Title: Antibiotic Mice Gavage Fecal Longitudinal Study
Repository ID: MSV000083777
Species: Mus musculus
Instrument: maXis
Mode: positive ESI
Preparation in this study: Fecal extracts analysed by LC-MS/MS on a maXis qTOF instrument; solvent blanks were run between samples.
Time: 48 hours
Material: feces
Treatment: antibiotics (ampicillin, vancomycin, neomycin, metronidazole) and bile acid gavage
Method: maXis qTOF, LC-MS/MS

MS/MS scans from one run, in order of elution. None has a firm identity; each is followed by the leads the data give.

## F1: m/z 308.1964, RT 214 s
# top (> 70 %)
163.039 [C9H7O3+]
# high (30–70 %)
145.030
# mid (10–30 %)
220.098,135.045,117.032
# low (≤ 10 %)
105.070 [C8H9+],164.037,147.043 [C9H7O2+],119.047,243.144,184.099,89.038 [C7H5+],130.070,110.070 [C5H8N3+],129.140,174.113,290.181,84.079,122.059,168.070,185.093,145.065
Likely formula C16H25N3O3 ([M+H]+, ion C16H26N3O3+).
Chance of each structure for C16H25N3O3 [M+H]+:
0.39 N-caffeoylspermidine, NCCCCNCCCNC(=O)C=Cc1ccc(O)c(O)c1
0.08 NCCCNCCCCNC(=O)C=Cc1ccc(O)c(O)c1 (in silico)
0.04 NCCCCN(CCCN)C(=O)C=Cc1ccc(O)c(O)c1
0.49 none of these

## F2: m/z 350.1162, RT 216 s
# top (> 70 %)
114.038 [C5H8NS+],160.043 [C6H10NO2S+]
# mid (10–30 %)
115.041
# low (≤ 10 %)
87.028,158.092 [C6H12N3O2+],110.070,116.032,132.082,162.041,175.119,144.081 [C10H10N+],165.099,140.070 [C7H10NO2+],177.055 [C10H9O3+],122.085,146.056 [C4H8N3O3+],147.038,151.042 [C5H11O3S+],142.040,177.106,147.064 [C6H11O4+],163.088
Tentatively Ampicillin, CC1(C)SC2C(NC(=O)C(N)c3ccccc3)C(=O)N2C1C(=O)O or a related isomer (C16H19N3O4S, [M+H]+). Likely class: Lactams.
Chance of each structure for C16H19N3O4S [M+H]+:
0.56 Ampicillin, CC1(C)SC2C(NC(=O)C(N)c3ccccc3)C(=O)N2C1C(=O)O
0.04 CC1(C(=O)O)CSC2C(NC(=O)C(N)c3ccccc3)C(=O)N2C1
0.40 none of these

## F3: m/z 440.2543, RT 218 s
# top (> 70 %)
147.043 [C9H7O2+]
# high (30–70 %)
206.120,116.071 [C5H10NO2+],197.129 [C10H17N2O2+]
# mid (10–30 %)
148.048,227.140 [C11H19N2O3+],204.102 [C12H14NO2+],177.055 [C10H9O3+],294.215,265.089,304.205 [C22H26N+],277.192 [C16H25N2O2+],120.082,205.102 [C16H13+],215.142 [C15H19O+],145.027,207.121,223.142,110.069,292.201 [C16H26N3O2+]
# low (≤ 10 %)
136.074,228.117
Likely formula C25H33N3O4 ([M+H]+, ion C25H34N3O4+).
Chance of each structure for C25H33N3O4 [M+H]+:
0.11 O=C(C=Cc1ccc(O)cc1)NCCCCNCCCNC(=O)CCc1ccc(O)cc1 (in silico)
0.05 O=C(C=Cc1ccc(O)cc1)NCCCNCCCCNC(=O)CCc1ccc(O)cc1 (in silico)
0.84 none of these
